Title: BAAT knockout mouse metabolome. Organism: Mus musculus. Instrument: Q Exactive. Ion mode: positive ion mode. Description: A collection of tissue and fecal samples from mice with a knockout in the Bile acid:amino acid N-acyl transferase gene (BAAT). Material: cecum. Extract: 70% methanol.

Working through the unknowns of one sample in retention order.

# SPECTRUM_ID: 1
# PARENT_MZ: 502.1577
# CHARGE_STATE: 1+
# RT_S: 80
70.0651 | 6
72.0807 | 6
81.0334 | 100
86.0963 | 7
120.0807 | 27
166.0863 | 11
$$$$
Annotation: Small ions: 120.0807 C8H10N+, 86.0963 C5H12N+, 81.0334 C5H5O+, 72.0807 C4H10N+, 70.0651 C4H8N+. Possible markers: 120.0807 (phenylalanine immonium). Ranked ion formulas (unconfirmed): C20H29N3O10P+, score 0.18.

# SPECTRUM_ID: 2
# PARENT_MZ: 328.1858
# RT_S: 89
68.0496 | 5 (C4H6N+)
69.0335 | 10 (C4H5O+)
70.0651 | 54 (C4H8N+)
85.0283 | 7 (C4H5O2+)
86.0599 | 37 (C4H8NO+)
87.0314 | 7
97.0284 | 13 (C5H5O2+)
103.0539 | 9 (C8H7+)
105.0698 | 8 (C8H9+)
107.0491 | 5 (C7H7O+)
112.0393 | 7 (C5H6NO2+)
120.0808 | 48 (C8H10N+)
127.0391 | 6 (C6H7O3+)
130.0651 | 7 (C9H8N+ (C6H18N2O5 lost))
132.0807 | 41 (C9H10N+ (C6H16N2O5 lost))
143.0578 | 6
144.0807 | 8 (C10H10N+ (C5H16N2O5 lost))
162.0914 | 5 (C10H12NO+ (C5H14N2O4 lost))
166.0861 | 19 (C9H12NO2+ (C6H14N2O3 lost))
178.0862 | 15 (C10H12NO2+ (C5H14N2O3 lost))
231.1337 | 36 (C10H19N2O4+ (C5H7NO lost))
244.0964 | 5
246.1122 | 8 (C14H16NO3+ (CH10N2O2 lost))
264.1226 | 27 (C14H18NO4+ (CH8N2O lost))
282.1326 | 5 (C14H20NO5+ (CH6N2 lost))
292.1174 | 40
310.1280 | 100
328.1859 | 34 (precursor)
$$$$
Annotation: Likely formula C15H25N3O5 ([M+H]+, ion C15H26N3O5+). (p = 0.93).
Candidates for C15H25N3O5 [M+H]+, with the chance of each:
  CC(C)C(NC(=O)C1CC(O)CN1C(=O)C1CCCN1)C(=O)O (in silico) 0.15
  none of these 0.85

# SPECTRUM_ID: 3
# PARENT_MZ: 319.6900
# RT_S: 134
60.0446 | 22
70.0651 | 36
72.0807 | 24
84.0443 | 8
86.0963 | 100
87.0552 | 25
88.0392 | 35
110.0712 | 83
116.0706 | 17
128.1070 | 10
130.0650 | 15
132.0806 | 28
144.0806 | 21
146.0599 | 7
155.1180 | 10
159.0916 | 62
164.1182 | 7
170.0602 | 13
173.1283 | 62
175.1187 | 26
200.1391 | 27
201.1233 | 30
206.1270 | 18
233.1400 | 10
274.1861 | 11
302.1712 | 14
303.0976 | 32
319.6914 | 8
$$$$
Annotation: Small ions: 116.0706 C5H10NO2+, 110.0712 C5H8N3+, 88.0392 C3H6NO2+, 87.0552 C3H7N2O+, 86.0963 C5H12N+, 84.0443 C4H6NO+, 72.0807 C4H10N+, 70.0651 C4H8N+, 60.0446 C2H6NO+. Possible markers: 110.0712 (histidine immonium), 86.0963 (leucine or isoleucine immonium), 70.0651 (proline immonium).
